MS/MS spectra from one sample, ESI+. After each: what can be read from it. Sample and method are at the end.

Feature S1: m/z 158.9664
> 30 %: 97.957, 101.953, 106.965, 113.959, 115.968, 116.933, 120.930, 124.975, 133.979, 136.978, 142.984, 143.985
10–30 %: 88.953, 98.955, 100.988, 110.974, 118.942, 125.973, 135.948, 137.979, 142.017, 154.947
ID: Reads as inorganic or metal-containing ion. Estimated probability 0.65. Retention time: 2.1 min.

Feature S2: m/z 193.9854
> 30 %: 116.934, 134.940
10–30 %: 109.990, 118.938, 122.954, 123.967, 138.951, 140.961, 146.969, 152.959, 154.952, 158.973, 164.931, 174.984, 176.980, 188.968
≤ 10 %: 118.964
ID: Reads as inorganic or metal-containing ion. Estimated probability 0.65. Retention time: 2.1 min.

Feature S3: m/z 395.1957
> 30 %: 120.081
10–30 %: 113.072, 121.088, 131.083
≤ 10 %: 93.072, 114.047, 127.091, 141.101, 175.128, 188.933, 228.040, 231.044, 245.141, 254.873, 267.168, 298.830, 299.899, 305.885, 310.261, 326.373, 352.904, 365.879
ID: Unassigned. Retention time: 2.3 min.

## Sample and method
Species: Homo sapiens
MS platform: maXis
Preparation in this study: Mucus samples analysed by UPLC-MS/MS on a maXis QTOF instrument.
Material: sinus mucus
Dataset: CF sinusitis samples
